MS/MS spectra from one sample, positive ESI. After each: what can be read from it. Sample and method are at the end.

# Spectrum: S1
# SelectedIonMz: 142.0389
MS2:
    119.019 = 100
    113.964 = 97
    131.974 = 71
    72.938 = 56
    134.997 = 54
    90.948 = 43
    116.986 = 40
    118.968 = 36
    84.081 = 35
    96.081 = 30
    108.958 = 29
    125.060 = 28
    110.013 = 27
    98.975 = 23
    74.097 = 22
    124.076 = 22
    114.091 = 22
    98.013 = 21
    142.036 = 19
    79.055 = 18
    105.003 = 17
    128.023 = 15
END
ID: Mass differences fit CH4O to 110.013. Small ions: 79.055 C6H7+. It comes off at 1.4 min.

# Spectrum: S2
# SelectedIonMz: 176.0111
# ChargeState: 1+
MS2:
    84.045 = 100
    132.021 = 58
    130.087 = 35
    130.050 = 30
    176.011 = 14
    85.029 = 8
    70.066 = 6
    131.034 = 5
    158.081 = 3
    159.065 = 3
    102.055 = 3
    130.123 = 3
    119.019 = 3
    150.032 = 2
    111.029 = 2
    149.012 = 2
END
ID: Mass differences fit CO2 to 132.021. Tentative composition C7H7KNO2+. This ion alone may not settle the call. Confidence 0.65. It comes off at 1.4 min.

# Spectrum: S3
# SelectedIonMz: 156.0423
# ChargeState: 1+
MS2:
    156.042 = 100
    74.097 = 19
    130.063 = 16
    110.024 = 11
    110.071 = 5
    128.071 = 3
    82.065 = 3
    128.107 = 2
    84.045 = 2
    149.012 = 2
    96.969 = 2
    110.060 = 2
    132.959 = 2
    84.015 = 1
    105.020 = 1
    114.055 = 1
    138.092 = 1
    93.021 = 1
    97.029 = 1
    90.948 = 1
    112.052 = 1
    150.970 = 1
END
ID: Small ions: 110.024 C5H4NO2+, 84.045 C4H6NO+. It comes off at 1.4 min.

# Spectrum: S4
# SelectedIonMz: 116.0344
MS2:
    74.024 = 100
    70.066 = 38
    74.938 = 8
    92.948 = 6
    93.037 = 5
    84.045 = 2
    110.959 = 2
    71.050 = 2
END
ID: Mass differences fit C2H2O to 74.024. Tentatively Aspartic acid, NC(CC(=O)O)C(=O)O (C4H7NO4, [M+H-H2O]+). This ion alone may not settle the call. Confidence 0.54. It comes off at 1.5 min.

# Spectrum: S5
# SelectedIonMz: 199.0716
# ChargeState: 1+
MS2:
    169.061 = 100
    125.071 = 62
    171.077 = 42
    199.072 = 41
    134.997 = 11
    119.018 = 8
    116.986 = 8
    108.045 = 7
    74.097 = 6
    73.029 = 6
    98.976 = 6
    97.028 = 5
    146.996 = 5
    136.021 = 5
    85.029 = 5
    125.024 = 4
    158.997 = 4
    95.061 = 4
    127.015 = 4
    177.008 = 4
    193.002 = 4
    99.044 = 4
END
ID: Mass differences fit CO to 171.077, CH2O to 169.061, C2H2O3 to 125.071. Tentative composition C8H11N2O4+. Confidence 0.53. It comes off at 1.6 min.

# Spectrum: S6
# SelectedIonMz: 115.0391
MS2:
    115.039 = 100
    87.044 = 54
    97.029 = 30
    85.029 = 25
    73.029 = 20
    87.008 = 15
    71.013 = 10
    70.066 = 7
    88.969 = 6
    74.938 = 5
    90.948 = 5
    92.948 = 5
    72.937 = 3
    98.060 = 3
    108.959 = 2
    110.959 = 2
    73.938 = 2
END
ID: Mass differences fit H2O to 97.029, CO to 87.044, CH2O to 85.029, C2H2O to 73.029. Small ions: 97.029 C5H5O2+, 87.044 C4H7O2+, 87.008 C3H3O3+, 85.029 C4H5O2+, 73.029 C3H5O2+. It comes off at 1.6 min.

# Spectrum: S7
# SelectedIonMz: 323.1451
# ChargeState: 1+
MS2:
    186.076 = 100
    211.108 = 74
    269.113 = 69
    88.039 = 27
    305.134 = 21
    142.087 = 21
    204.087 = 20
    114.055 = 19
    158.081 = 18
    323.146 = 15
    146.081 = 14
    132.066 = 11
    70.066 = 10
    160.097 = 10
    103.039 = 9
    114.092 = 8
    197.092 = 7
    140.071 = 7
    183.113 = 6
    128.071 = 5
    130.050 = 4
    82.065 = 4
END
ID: Mass differences fit H2O to 305.134, 3 H2O to 269.113. Tentatively avenic acid A, O=C(O)C(O)CCNC(CCNC(CCO)C(=O)O)C(=O)O (C12H22N2O8, [M+H]+). Class: Carboxylic acids and derivatives. Confidence 0.51. It comes off at 1.6 min.
Ranked candidates for C12H22N2O8 [M+H]+: avenic acid A, O=C(O)C(O)CCNC(CCNC(CCO)C(=O)O)C(=O)O: 0.51; CC(O)C(NCCC(NCCC(O)C(=O)O)C(=O)O)C(=O)O: 0.10; something else: 0.39

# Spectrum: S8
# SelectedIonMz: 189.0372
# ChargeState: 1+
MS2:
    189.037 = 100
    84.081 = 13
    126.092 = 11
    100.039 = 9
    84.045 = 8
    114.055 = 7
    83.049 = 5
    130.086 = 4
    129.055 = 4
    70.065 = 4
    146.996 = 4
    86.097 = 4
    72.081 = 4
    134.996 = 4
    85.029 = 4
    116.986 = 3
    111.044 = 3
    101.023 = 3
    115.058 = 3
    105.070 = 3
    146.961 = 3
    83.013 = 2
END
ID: Small ions: 84.045 C4H6NO+. Commonly read as 84.045 (glutamate or glutamine fragment), though other structures fit. It comes off at 1.6 min.

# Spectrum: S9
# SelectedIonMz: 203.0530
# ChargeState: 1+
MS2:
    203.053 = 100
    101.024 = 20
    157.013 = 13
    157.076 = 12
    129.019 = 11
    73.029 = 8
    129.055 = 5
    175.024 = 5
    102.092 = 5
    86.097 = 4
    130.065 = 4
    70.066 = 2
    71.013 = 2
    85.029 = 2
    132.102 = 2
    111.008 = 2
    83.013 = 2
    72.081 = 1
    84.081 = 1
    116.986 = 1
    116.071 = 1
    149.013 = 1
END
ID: Small ions: 157.076 C10H9N2+, 157.013 C6H5O5+, 130.065 C9H8N+, 129.019 C5H5O4+, 73.029 C3H5O2+. Commonly read as 130.065 (indole methylene), though other structures fit. It comes off at 1.6 min.

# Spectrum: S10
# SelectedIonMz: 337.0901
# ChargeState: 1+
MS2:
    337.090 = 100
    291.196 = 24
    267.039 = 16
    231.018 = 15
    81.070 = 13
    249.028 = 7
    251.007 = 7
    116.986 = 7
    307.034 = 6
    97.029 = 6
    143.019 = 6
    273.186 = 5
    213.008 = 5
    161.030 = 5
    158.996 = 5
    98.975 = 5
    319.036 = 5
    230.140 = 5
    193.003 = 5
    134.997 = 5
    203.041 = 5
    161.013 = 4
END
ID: Small ions: 97.029 C5H5O2+, 81.070 C6H9+. It comes off at 1.6 min.

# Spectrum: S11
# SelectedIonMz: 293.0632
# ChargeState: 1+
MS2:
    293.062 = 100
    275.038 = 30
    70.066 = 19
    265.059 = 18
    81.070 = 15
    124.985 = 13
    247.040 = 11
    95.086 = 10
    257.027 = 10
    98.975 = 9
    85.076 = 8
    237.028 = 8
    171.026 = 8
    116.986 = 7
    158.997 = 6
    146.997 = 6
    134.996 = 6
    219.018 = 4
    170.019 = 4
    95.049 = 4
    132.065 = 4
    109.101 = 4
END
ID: Small ions: 95.086 C7H11+, 95.049 C6H7O+, 85.076 C4H9N2+, 81.070 C6H9+, 70.066 C4H8N+. Commonly read as 70.066 (proline immonium), though other structures fit. It comes off at 1.6 min.

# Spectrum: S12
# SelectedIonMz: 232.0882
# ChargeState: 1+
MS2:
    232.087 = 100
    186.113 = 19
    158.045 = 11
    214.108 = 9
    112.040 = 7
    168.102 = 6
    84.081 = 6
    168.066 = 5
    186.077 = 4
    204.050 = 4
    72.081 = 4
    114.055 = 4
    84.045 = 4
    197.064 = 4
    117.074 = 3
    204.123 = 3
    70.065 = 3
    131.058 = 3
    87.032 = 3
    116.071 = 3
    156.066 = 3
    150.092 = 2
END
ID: Small ions: 156.066 C7H10NO3+. It comes off at 1.7 min.

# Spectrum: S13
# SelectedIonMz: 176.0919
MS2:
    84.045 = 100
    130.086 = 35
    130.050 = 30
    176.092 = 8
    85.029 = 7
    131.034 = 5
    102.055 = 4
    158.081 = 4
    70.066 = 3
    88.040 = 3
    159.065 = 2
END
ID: Mass differences fit CH2O2 to 130.086, C2H6O to 130.050. Tentatively Poly(gamma-ethyl L-glutamate), CCOC(=O)CCC(N)C(=O)O or a related isomer (C7H13NO4, [M+H]+). Class: Carboxylic acids and derivatives. Confidence 0.52. It comes off at 1.7 min.
Ranked candidates for C7H13NO4 [M+H]+: Poly(gamma-ethyl L-glutamate), CCOC(=O)CCC(N)C(=O)O: 0.45; something else: 0.55

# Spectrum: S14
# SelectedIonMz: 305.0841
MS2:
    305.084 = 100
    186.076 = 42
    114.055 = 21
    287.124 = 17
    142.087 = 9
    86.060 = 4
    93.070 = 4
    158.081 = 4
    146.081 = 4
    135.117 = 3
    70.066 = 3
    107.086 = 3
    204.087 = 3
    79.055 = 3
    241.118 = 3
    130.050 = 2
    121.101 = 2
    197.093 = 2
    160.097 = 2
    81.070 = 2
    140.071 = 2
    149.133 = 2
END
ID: Ion formula C10H18NaO9+; adduct and structure open. A better scan would help confirm this. It comes off at 1.7 min.

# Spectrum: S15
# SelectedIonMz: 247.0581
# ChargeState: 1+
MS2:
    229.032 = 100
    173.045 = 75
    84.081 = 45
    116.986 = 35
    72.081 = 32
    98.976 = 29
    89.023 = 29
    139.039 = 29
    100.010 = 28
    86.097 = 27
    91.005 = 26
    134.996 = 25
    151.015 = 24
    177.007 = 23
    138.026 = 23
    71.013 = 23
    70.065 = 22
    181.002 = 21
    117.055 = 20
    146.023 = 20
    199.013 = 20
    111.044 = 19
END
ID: Small ions: 139.039 C7H7O3+, 89.023 C3H5O3+, 86.097 C5H12N+, 84.081 C5H10N+, 72.081 C4H10N+. Commonly read as 86.097 (leucine or isoleucine immonium), 84.081 (lysine or pipecolate immonium), though other structures fit. It comes off at 1.7 min.

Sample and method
Source given for the study: Solanum lycopersicum
MS platform: Q Exactive
Study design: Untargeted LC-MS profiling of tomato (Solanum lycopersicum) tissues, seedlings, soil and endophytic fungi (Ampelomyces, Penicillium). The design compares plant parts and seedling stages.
Material: soil
Method: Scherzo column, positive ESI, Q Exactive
Extract: methanol-water (1:1)
Project: Tomato Endophyte Positive Mode
Accession: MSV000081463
